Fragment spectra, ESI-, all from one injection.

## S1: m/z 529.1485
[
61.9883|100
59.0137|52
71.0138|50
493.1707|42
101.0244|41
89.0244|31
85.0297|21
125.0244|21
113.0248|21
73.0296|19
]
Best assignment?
Ion formula probably C24H30ClO11-. Confidence 0.83. Collision energy 27.5.
Fragment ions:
125.0244: C6H5O3-
113.0248: C5H5O3-
101.0244: C4H5O3-
89.0244: C3H5O3-
85.0297: C4H5O2-
73.0296: C3H5O2-
71.0138: C3H3O2-
59.0137: C2H3O2-

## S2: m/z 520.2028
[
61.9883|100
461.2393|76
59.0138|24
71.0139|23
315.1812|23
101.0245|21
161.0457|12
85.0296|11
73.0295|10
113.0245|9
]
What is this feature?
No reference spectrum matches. No confident formula. Fragments with one fitting formula: 161.0457 C6H9O5-, 113.0245 C5H5O3-, 101.0245 C4H5O3-, 85.0296 C4H5O2-, 73.0295 C3H5O2-, 71.0139 C3H3O2-, 59.0138 C2H3O2-. Collision energy 27.5.

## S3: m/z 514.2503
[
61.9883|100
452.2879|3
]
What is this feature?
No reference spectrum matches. Candidate ion formulas, none certain: C21H40NO13- 0.86. Collision energy 27.5.

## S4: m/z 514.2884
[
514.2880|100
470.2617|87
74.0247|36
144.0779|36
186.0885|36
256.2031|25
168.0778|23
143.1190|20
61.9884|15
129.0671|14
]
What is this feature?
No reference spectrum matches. No confident formula. Fragments with one fitting formula: 168.0778 C7H10N3O2-, 144.0779 C5H10N3O2-, 143.1190 C7H15N2O-, 129.0671 C5H9N2O2-, 74.0247 C2H4NO2-. Possible markers: 74.0247 (glycinate). Collision energy 27.5.

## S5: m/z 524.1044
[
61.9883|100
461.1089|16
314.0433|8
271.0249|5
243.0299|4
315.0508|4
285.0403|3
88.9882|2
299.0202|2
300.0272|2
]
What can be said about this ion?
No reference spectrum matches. Candidate ion formulas, none certain: C26H24NO7P2- 0.12. Collision energy 27.5.

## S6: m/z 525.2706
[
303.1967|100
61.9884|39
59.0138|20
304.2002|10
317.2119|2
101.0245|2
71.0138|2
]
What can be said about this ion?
Ion formula probably C27H41O10-. Confidence 0.81. Collision energy 27.5.
Fragment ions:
303.1967: C19H27O3-
59.0138: C2H3O2-

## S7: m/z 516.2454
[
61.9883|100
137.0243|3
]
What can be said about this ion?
Ion formula probably C24H38NO11-. Confidence 0.65. Collision energy 27.5.

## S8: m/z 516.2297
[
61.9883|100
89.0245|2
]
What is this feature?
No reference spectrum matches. Candidate ion formulas, none certain: C20H38NO14- 0.77; C33H30N3O3- 0.21. Collision energy 27.5.

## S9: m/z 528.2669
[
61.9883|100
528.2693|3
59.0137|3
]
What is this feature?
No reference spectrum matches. Candidate ion formulas, none certain: C22H42NO13- 0.89. Collision energy 27.5.

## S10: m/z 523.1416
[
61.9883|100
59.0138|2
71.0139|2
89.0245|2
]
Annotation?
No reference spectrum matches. Candidate ion formulas, none certain: C19H27N2O15- 0.73; C32H19N4O4- 0.08. Collision energy 27.5.

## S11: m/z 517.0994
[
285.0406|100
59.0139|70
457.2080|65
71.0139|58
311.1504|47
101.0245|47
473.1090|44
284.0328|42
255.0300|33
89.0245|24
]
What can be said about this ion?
Ion formula probably C24H21O13-. Confidence 0.84. Collision energy 27.5.
Fragment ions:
473.1090: C23H21O11- loss of CO2
285.0406: C15H9O6-
284.0328: C15H8O6-•
101.0245: C4H5O3-
89.0245: C3H5O3-
71.0139: C3H3O2-
59.0139: C2H3O2-

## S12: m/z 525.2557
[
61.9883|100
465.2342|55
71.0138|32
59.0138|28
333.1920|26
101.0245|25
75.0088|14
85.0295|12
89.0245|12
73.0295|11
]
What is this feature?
Ion formula C23H41O13-; adduct and structure open. Confidence 1.00. Collision energy 27.5.
Fragment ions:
465.2342: C21H37O11- loss of C2H4O2
333.1920: C16H29O7- loss of C7H12O6
101.0245: C4H5O3-
89.0245: C3H5O3-
85.0295: C4H5O2-
75.0088: C2H3O3-
73.0295: C3H5O2-
71.0138: C3H3O2-
59.0138: C2H3O2-

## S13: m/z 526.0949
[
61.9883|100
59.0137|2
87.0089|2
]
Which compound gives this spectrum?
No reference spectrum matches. Candidate ion formulas, none certain: C20H20N3O14- 0.33. Collision energy 27.5.

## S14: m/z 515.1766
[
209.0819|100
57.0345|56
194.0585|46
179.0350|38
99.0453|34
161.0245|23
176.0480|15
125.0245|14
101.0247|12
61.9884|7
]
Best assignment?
[M-H]- of C23H32O13; a weak lead is COc1cc(C=CCO)cc(OC)c1OC1OC(COC(=O)CC(C)(O)CC(=O)O)C(O)C(O)C1O or something close to it. Confidence 0.52. Collision energy 27.5.
Fragment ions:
209.0819: C11H13O4-
194.0585: C10H10O4-•
179.0350: C9H7O4-
176.0480: C10H8O3-•
161.0245: C9H5O3-
125.0245: C6H5O3-
101.0247: C4H5O3-
99.0453: C5H7O2-
57.0345: C3H5O-
Structure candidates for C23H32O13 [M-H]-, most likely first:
COc1cc(C=CCO)cc(OC)c1OC1OC(COC(=O)CC(C)(O)CC(=O)O)C(O)C(O)C1O (0.39)
not listed (0.61)

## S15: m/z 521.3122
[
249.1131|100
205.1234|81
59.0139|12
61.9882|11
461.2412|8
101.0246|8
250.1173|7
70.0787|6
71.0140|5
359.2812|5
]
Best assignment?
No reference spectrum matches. No confident formula. Fragments with one fitting formula: 101.0246 C4H5O3-, 71.0140 C3H3O2-, 59.0139 C2H3O2-. Collision energy 27.5.

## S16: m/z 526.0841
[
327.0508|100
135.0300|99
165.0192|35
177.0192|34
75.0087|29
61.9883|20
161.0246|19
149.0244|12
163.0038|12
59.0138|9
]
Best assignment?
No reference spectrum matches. No confident formula. Fragments with one fitting formula: 149.0244 C8H5O3-, 75.0087 C2H3O3-, 59.0138 C2H3O2-. Collision energy 27.5.

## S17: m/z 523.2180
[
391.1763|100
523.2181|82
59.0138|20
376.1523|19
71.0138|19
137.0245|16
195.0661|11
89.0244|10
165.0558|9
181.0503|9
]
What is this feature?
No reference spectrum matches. No confident formula. Neutral losses: C5H8O4 to 391.1763. Fragments with one fitting formula: 137.0245 C7H5O3-, 89.0244 C3H5O3-, 71.0138 C3H3O2-, 59.0138 C2H3O2-. Possible markers: 137.0245 (hydroxybenzoate). Collision energy 27.5.

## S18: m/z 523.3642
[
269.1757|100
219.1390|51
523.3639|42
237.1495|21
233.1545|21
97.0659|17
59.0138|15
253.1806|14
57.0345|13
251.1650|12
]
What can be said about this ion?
Ion formula probably C30H51O7-. Confidence 0.74. Collision energy 27.5.
Fragment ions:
523.3639: C30H51O7- (precursor)
269.1757: C15H25O4-
253.1806: C15H25O3-
251.1650: C15H23O3-
237.1495: C14H21O3-
233.1545: C15H21O2-
219.1390: C14H19O2-
97.0659: C6H9O-
59.0138: C2H3O2-
57.0345: C3H5O-

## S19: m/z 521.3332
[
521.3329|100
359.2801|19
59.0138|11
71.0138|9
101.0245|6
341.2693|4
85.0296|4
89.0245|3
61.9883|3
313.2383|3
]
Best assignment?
Ion formula C26H49O10-; adduct and structure open. Confidence 1.00. Collision energy 27.5.
Fragment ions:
521.3329: C26H49O10- (precursor)
313.2383: C18H33O4-
101.0245: C4H5O3-
89.0245: C3H5O3-
85.0296: C4H5O2-
71.0138: C3H3O2-
59.0138: C2H3O2-

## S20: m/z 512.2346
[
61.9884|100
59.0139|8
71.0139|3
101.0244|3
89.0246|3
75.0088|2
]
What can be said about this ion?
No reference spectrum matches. Candidate ion formulas, none certain: C21H38NO13- 0.89. Fragments with one fitting formula: 59.0139 C2H3O2-. Collision energy 27.5.

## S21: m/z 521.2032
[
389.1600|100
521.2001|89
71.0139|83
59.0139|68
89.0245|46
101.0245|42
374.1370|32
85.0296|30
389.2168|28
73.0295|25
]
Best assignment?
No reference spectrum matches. No confident formula. Fragments with one fitting formula: 101.0245 C4H5O3-, 89.0245 C3H5O3-, 85.0296 C4H5O2-, 73.0295 C3H5O2-, 71.0139 C3H3O2-, 59.0139 C2H3O2-. Possible markers: 89.0245 (lactate). Collision energy 27.5.

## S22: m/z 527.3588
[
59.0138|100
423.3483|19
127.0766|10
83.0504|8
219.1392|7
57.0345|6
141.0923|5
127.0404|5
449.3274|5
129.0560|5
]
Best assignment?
Ion formula probably C29H51O8-. Confidence 0.78. Collision energy 27.5.
Fragment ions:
449.3274: C27H45O5- loss of C2H6O3
423.3483: C26H47O4- loss of C3H4O4
219.1392: C14H19O2-
141.0923: C8H13O2-
129.0560: C6H9O3-
127.0766: C7H11O2-
127.0404: C6H7O3-
83.0504: C5H7O-
59.0138: C2H3O2-
57.0345: C3H5O-

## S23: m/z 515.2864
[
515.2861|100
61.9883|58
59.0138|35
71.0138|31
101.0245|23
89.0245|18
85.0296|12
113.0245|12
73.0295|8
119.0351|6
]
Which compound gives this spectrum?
Ion formula C26H43O10-; adduct and structure open. Confidence 0.98. Collision energy 27.5.
Fragment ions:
515.2861: C26H43O10- (precursor)
119.0351: C4H7O4-
113.0245: C5H5O3-
101.0245: C4H5O3-
89.0245: C3H5O3-
85.0296: C4H5O2-
73.0295: C3H5O2-
71.0138: C3H3O2-
59.0138: C2H3O2-

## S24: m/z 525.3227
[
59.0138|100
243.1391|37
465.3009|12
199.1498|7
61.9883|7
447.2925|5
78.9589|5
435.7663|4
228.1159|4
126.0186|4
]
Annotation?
Ion formula probably C32H45O6-. Confidence 0.84. Collision energy 27.5.
Fragment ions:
465.3009: C30H41O4- loss of C2H4O2
447.2925: C30H39O3- loss of C2H6O3
243.1391: C16H19O2-
199.1498: C15H19-
59.0138: C2H3O2-

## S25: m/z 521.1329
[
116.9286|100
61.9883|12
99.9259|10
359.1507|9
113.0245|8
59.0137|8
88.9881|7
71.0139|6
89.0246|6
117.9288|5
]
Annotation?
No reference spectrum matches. No confident formula. Fragments with one fitting formula: 113.0245 C5H5O3-, 89.0246 C3H5O3-, 71.0139 C3H3O2-, 59.0137 C2H3O2-. Collision energy 27.5.

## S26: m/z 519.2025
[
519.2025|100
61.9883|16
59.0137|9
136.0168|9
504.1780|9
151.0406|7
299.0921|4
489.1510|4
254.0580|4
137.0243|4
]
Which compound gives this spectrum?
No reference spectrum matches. No confident formula. Fragments with one fitting formula: 137.0243 C7H5O3-, 59.0137 C2H3O2-. Possible markers: 137.0243 (hydroxybenzoate). Collision energy 27.5.

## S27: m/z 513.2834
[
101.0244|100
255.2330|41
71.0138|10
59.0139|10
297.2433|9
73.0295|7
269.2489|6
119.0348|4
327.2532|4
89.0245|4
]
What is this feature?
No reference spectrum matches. No confident formula. Fragments with one fitting formula: 101.0244 C4H5O3-, 73.0295 C3H5O2-, 71.0138 C3H3O2-, 59.0139 C2H3O2-. Collision energy 27.5.

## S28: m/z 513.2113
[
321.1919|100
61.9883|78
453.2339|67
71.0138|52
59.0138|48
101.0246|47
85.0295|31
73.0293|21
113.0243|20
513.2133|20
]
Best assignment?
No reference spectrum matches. No confident formula. Fragments with one fitting formula: 113.0243 C5H5O3-, 101.0246 C4H5O3-, 85.0295 C4H5O2-, 73.0293 C3H5O2-, 71.0138 C3H3O2-, 59.0138 C2H3O2-. Possible markers: 113.0243 (hexuronic acid or hexose fragment). Collision energy 27.5.

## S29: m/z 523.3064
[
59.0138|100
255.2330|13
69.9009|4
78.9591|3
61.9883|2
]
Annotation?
Ion formula probably C32H43O6-. Confidence 0.74. Collision energy 27.5.
Fragment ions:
255.2330: C16H31O2-
59.0138: C2H3O2-

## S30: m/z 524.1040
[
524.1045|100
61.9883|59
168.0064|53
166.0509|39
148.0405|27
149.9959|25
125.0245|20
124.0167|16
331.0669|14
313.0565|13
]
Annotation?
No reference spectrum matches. Candidate ion formulas, none certain: C28H24Cl2NO5- 0.09. Fragments with one fitting formula: 166.0509 C8H8NO3-, 148.0405 C8H6NO2-, 125.0245 C6H5O3-. Collision energy 27.5.

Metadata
Study organism: Laurus nobilis
MS platform: Q Exactive
Data set: Reference metabolome of Laurus nobilis, several tissues, redundant spectra removed
